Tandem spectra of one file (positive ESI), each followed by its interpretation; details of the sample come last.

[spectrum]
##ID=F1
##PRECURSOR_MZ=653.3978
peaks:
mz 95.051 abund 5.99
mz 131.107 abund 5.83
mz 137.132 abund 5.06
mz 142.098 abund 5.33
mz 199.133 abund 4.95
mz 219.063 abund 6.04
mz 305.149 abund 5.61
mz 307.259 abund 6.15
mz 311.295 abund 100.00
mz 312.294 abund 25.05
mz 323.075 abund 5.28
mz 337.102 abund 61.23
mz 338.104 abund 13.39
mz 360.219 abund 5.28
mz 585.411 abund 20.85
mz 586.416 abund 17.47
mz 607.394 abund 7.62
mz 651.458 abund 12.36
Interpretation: Fragments with one fitting formula: 137.132 C10H17+, 131.107 C7H15O2+. No formula scored well. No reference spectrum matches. Retention time: 9.4 min.

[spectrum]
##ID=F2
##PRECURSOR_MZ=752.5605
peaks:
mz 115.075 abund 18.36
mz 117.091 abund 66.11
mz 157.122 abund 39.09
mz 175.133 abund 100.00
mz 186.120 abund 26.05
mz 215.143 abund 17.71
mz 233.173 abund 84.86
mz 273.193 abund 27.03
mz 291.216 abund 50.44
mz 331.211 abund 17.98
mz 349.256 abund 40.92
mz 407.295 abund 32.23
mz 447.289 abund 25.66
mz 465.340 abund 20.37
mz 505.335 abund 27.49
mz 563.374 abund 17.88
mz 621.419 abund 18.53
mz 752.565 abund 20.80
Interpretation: Best ion formula, uncertain: C43H79NO7P+. A better scan would help confirm this. Retention time: 9.4 min.

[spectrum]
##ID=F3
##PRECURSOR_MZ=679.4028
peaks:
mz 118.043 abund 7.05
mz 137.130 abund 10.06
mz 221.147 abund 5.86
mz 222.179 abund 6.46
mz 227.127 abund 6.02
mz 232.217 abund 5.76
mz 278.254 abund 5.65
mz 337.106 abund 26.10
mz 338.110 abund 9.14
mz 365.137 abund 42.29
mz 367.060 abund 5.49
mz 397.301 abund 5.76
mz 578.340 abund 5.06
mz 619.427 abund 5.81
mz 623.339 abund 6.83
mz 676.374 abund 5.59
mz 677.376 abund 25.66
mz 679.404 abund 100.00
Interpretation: Mass differences fit C4H8 to 623.339. No formula scored well. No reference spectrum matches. Retention time: 9.4 min.

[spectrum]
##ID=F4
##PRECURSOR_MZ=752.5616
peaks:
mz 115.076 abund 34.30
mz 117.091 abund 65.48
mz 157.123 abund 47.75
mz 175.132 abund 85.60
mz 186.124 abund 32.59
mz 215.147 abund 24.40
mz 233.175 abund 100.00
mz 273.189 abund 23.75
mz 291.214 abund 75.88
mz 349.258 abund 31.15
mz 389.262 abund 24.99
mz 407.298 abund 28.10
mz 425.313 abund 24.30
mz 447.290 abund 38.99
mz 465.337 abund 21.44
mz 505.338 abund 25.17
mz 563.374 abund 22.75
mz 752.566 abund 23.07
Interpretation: Fragments with one fitting formula: 157.123 C9H17O2+, 117.091 C6H13O2+. No formula scored well. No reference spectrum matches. Retention time: 9.5 min.

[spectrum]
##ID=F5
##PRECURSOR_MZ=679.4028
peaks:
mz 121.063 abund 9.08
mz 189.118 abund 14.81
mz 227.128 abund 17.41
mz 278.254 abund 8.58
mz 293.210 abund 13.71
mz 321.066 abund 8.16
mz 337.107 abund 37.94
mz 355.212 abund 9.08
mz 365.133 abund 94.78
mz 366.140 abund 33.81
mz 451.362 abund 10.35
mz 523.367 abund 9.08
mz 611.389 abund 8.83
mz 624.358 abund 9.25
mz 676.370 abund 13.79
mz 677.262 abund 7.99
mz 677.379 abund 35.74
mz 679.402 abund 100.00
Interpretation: No formula scored well. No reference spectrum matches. Retention time: 9.5 min.

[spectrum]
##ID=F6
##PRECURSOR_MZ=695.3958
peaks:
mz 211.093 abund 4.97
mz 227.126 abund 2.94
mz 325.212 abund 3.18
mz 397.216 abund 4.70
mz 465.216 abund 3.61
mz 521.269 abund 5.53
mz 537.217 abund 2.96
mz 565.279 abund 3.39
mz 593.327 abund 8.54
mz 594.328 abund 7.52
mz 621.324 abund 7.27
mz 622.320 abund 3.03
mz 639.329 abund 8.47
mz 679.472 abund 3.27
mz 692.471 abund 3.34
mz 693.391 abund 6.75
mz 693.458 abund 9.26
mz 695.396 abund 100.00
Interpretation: No formula scored well. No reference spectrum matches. Retention time: 9.6 min.

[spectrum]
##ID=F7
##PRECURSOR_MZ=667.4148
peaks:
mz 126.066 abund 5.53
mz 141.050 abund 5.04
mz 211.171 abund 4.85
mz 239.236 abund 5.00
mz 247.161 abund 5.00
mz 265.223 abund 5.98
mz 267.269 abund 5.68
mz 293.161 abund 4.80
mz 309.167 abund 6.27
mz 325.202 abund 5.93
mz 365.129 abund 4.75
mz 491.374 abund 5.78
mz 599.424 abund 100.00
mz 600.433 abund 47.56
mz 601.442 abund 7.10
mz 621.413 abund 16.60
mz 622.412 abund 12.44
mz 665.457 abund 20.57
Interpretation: Best ion formula, uncertain: C38H60NaO8+. A better scan would help confirm this. Estimated probability 0.80. Retention time: 9.8 min.
Peaks: m/z 621.413 C37H58NaO6+ loss of CH2O2 | m/z 491.374 C30H51O5+ | m/z 239.236 C16H31O+

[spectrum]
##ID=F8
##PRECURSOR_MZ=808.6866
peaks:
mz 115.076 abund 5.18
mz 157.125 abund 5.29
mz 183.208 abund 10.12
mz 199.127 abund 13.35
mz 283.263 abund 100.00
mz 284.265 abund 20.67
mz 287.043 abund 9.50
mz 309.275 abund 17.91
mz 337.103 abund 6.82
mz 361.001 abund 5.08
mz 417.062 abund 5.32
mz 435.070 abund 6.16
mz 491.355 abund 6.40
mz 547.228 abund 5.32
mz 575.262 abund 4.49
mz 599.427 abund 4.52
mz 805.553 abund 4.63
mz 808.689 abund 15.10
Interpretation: [M+NH4]+ of C45H90O10; a weak lead is CCCCCCCCCCCCCCCC(=O)OCCOCCOCCOCCOCCOCCOCCOCCOCCCCCCCCCCCCC or something close to it. A better scan would help confirm this. Estimated probability 0.70. Retention time: 9.8 min.
Peaks: m/z 808.689 C45H94NO10+ (precursor) | m/z 283.263 C18H35O2+ | m/z 115.076 C6H11O2+
Structure candidates for C45H90O10 [M+NH4]+, most likely first: CCCCCCCCCCCCCCCC(=O)OCCOCCOCCOCCOCCOCCOCCOCCOCCCCCCCCCCCCC (70%) | none of these (30%)

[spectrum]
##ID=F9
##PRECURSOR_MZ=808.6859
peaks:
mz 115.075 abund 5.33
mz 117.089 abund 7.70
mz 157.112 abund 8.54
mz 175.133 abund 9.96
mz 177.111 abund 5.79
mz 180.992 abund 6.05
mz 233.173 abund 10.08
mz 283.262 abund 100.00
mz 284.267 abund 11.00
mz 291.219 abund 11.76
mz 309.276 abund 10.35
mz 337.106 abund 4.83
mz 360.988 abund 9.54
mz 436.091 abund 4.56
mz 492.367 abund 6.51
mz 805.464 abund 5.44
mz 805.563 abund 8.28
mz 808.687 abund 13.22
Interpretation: [M+NH4]+ of C45H90O10; a weak lead is CCCCCCCCCCCCCCCC(=O)OCCOCCOCCOCCOCCOCCOCCOCCOCCCCCCCCCCCCC or something close to it. A better scan would help confirm this. Estimated probability 0.70. Retention time: 9.8 min.
Peaks: m/z 808.687 C45H94NO10+ (precursor) | m/z 291.219 C18H29NO2+• | m/z 283.262 C18H35O2+ | m/z 115.075 C6H11O2+
Structure candidates for C45H90O10 [M+NH4]+, most likely first: CCCCCCCCCCCCCCCC(=O)OCCOCCOCCOCCOCCOCCOCCOCCOCCCCCCCCCCCCC (70%) | none of these (30%)

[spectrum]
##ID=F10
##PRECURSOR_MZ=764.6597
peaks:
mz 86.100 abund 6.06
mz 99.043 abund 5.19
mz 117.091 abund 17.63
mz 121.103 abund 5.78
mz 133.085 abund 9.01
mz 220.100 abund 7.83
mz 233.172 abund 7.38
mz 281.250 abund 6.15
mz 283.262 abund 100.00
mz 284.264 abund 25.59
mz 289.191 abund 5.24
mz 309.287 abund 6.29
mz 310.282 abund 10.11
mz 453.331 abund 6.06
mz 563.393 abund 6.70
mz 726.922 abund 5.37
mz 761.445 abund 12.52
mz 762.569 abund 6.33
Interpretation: Best ion formula, uncertain: C43H90NO9+. A better scan would help confirm this. Estimated probability 0.72. Retention time: 9.9 min.
Peaks: m/z 283.262 C18H35O2+ | m/z 117.091 C6H13O2+ | m/z 99.043 C5H7O2+
Structure candidates for C43H86O9 [M+NH4]+, most likely first: CCCCCCCCCCCCCCCC(=O)OCCOCCOCCOCCOCCOCCOCCOCCCCCCCCCCCCC (34%) | none of these (66%)

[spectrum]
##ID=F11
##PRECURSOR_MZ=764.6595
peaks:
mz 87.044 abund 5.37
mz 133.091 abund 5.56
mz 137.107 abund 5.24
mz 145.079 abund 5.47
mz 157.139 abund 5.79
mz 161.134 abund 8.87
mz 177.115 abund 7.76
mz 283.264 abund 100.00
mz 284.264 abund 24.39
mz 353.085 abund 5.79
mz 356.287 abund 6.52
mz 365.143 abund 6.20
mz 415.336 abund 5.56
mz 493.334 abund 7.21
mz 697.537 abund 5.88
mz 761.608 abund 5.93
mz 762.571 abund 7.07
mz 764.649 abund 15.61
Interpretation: Best ion formula, uncertain: C43H90NO9+. A better scan would help confirm this. Retention time: 9.9 min.

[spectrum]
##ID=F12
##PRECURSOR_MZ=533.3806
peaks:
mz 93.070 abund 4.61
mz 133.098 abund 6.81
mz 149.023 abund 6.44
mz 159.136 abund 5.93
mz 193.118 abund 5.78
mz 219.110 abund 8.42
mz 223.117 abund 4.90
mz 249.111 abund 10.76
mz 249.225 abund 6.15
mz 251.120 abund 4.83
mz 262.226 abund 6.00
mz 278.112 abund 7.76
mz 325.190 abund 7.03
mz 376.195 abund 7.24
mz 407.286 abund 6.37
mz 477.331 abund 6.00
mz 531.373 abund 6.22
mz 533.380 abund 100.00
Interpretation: Best ion formula, uncertain: C30H54NaO6+. This ion alone may not settle the call. Retention time: 9.9 min.

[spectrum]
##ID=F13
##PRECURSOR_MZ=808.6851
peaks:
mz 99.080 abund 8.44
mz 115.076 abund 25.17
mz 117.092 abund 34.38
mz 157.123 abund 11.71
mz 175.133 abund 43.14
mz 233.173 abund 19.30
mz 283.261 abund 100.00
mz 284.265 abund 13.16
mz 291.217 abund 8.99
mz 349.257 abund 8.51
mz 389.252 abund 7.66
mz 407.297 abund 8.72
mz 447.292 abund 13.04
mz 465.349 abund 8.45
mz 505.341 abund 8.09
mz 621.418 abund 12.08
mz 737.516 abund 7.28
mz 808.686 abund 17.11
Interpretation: [M+NH4]+ of C45H90O10; a weak lead is CCCCCCCCCCCCCCCC(=O)OCCOCCOCCOCCOCCOCCOCCOCCOCCCCCCCCCCCCC or something close to it. A better scan would help confirm this. Estimated probability 0.69. Retention time: 10.0 min.
Peaks: m/z 808.686 C45H94NO10+ (precursor) | m/z 407.297 C21H43O7+ | m/z 389.252 C20H37O7+ | m/z 349.257 C18H37O6+ | m/z 291.217 C15H31O5+ | m/z 283.261 C18H35O2+ | m/z 233.173 C12H25O4+ | m/z 175.133 C9H19O3+ | m/z 99.080 C6H11O+
Structure candidates for C45H90O10 [M+NH4]+, most likely first: CCCCCCCCCCCCCCCC(=O)OCCOCCOCCOCCOCCOCCOCCOCCOCCCCCCCCCCCCC (69%) | none of these (31%)

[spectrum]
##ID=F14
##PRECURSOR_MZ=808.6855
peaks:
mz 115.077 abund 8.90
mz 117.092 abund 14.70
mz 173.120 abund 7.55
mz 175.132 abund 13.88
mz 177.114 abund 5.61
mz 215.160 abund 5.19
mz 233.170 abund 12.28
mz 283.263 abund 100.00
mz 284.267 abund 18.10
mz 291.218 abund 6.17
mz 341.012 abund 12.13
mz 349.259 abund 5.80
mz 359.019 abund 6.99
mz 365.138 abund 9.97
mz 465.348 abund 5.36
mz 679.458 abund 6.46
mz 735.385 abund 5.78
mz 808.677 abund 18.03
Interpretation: [M+NH4]+ of C45H90O10; a weak lead is CCCCCCCCCCCCCCCC(=O)OCCOCCOCCOCCOCCOCCOCCOCCOCCCCCCCCCCCCC or something close to it. A better scan would help confirm this. Estimated probability 0.68. Retention time: 10.1 min.
Peaks: m/z 808.677 C45H94NO10+ (precursor) | m/z 349.259 C18H37O6+ | m/z 283.263 C18H35O2+ | m/z 175.132 C9H19O3+
Structure candidates for C45H90O10 [M+NH4]+, most likely first: CCCCCCCCCCCCCCCC(=O)OCCOCCOCCOCCOCCOCCOCCOCCOCCCCCCCCCCCCC (68%) | none of these (32%)

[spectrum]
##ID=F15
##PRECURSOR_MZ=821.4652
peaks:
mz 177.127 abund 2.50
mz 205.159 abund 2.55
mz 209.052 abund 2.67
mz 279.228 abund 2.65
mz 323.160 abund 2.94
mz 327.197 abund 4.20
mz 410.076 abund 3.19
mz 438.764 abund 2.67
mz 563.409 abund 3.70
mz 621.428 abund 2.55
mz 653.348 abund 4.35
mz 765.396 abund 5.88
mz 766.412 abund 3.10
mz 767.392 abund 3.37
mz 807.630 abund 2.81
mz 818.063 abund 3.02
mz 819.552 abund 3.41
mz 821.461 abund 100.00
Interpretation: Best ion formula, uncertain: C42H70NaO14+. A better scan would help confirm this. Retention time: 10.1 min.

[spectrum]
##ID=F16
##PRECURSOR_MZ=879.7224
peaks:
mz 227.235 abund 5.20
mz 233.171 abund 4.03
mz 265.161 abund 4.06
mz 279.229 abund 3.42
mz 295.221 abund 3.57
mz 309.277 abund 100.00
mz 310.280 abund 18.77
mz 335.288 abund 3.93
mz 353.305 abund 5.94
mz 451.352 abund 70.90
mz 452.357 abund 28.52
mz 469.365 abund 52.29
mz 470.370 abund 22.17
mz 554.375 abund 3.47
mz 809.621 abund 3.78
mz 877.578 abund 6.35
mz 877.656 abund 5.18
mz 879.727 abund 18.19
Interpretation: Best ion formula, uncertain: C58H96NaO4+. This ion alone may not settle the call. Estimated probability 0.67. Retention time: 10.1 min.
Peaks: m/z 879.727 C58H96NaO4+ (precursor) | m/z 451.352 C29H48NaO2+ | m/z 353.305 C22H41O3+

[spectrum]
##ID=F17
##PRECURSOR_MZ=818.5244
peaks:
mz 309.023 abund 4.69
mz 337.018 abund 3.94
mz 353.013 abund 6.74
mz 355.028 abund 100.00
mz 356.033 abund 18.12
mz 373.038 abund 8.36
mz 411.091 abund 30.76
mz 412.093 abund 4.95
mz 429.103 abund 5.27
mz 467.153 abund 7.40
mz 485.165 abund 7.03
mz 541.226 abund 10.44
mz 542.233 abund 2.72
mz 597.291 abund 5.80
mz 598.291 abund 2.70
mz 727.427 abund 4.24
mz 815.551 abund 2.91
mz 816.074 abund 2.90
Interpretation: Best ion formula, uncertain: C42H76NO14+. This ion alone may not settle the call. Estimated probability 0.80. Retention time: 10.1 min.
Peaks: m/z 429.103 C18H21O12+ | m/z 411.091 C18H19O11+ | m/z 373.038 C14H13O12+ | m/z 355.028 C14H11O11+ | m/z 353.013 C14H9O11+ | m/z 309.023 C13H9O9+

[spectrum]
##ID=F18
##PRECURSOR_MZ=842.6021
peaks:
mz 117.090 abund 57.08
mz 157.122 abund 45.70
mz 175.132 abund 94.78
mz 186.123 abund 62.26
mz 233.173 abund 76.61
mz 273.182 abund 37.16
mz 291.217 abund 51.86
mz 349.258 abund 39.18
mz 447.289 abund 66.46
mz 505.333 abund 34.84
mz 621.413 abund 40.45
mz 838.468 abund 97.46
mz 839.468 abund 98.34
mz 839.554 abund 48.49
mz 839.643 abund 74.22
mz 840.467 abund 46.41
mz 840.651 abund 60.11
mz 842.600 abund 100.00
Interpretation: Fragments with one fitting formula: 157.122 C9H17O2+. No formula scored well. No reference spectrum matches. Retention time: 10.1 min.

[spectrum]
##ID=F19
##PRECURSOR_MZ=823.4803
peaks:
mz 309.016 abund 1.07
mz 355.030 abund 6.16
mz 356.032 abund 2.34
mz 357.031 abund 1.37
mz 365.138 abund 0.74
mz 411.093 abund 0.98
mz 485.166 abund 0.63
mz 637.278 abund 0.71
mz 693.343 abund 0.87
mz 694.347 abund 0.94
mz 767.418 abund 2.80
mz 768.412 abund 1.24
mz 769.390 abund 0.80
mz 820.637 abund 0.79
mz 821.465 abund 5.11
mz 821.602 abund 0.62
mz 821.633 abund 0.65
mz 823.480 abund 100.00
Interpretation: Best ion formula, uncertain: C42H72NaO14+. A better scan would help confirm this. Retention time: 10.1 min.

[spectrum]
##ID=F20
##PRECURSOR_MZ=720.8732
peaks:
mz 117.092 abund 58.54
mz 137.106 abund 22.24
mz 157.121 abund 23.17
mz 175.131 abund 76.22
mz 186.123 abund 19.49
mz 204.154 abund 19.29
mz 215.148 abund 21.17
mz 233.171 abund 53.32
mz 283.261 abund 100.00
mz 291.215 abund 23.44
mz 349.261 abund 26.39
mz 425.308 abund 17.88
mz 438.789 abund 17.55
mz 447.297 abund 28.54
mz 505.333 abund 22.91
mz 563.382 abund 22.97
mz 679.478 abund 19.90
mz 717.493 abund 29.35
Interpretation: Fragments with one fitting formula: 137.106 C8H13N2+. No formula scored well. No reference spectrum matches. Retention time: 10.2 min.

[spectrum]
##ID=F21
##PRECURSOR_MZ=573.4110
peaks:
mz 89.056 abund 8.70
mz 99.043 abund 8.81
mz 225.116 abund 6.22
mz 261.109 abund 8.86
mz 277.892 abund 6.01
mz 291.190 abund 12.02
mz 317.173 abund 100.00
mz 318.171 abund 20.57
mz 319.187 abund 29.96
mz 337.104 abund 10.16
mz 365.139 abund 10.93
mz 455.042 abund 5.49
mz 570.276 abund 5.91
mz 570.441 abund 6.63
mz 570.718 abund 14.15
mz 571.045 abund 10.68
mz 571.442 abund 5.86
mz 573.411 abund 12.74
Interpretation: Best ion formula, uncertain: C33H58NaO6+. A better scan would help confirm this. Estimated probability 0.79. Retention time: 10.2 min.
Peaks: m/z 573.411 C33H58NaO6+ (precursor) | m/z 319.187 C17H28NaO4+ | m/z 317.173 C17H26NaO4+ | m/z 261.109 C13H18NaO4+

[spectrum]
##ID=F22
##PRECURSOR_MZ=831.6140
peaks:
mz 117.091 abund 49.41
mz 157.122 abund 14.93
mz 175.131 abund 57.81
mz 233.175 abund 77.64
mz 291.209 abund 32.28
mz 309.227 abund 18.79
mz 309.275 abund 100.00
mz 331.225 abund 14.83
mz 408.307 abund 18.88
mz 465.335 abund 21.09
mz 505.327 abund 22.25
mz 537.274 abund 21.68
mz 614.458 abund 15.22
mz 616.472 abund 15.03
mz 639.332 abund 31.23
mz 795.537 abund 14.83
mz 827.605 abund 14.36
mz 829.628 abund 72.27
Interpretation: Fragments with one fitting formula: 157.122 C9H17O2+, 117.091 C6H13O2+. No formula scored well. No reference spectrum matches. Retention time: 10.2 min.

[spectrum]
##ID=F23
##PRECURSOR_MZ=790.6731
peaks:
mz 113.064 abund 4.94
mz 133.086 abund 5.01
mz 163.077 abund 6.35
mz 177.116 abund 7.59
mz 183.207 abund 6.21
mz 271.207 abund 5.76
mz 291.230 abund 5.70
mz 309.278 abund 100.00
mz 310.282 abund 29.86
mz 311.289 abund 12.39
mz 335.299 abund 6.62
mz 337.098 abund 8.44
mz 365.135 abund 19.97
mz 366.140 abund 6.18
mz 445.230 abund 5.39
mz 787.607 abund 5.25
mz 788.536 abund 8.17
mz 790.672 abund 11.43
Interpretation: Best ion formula, uncertain: C45H92NO9+. A better scan would help confirm this. Estimated probability 0.70. Retention time: 10.2 min.
Peaks: m/z 790.672 C45H92NO9+ (precursor) | m/z 309.278 C20H37O2+ | m/z 291.230 C19H31O2+

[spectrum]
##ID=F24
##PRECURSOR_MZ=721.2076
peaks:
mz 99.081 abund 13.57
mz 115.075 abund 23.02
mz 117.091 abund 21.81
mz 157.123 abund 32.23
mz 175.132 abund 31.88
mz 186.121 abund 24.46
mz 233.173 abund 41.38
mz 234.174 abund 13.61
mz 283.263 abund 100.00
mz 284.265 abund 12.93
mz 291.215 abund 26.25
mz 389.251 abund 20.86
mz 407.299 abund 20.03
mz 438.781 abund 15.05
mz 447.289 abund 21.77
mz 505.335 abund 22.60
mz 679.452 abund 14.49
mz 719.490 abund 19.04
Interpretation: Fragments with one fitting formula: 117.091 C6H13O2+, 115.075 C6H11O2+, 99.081 C6H11O+. No formula scored well. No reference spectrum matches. Retention time: 10.3 min.

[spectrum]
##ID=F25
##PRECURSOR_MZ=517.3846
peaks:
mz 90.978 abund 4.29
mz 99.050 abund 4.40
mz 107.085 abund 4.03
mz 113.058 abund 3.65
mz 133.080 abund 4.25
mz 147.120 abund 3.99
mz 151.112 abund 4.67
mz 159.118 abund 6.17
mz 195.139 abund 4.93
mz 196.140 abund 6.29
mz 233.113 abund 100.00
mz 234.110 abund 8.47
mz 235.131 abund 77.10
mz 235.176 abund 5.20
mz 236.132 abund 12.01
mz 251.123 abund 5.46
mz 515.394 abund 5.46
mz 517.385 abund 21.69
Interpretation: Best ion formula, uncertain: C30H54NaO5+. This ion alone may not settle the call. Estimated probability 0.76. Retention time: 10.3 min.
Peaks: m/z 517.385 C30H54NaO5+ (precursor) | m/z 251.123 C12H20NaO4+ | m/z 235.131 C12H20NaO3+ | m/z 233.113 C12H18NaO3+ | m/z 151.112 C10H15O+ | m/z 107.085 C8H11+ | m/z 90.978 C3NaO2+

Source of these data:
Source: Homo sapiens
Acquired on: maXis
Study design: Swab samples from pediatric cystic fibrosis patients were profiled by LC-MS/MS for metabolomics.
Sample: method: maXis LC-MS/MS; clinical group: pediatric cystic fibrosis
Study: Pediatric CF samples
MassIVE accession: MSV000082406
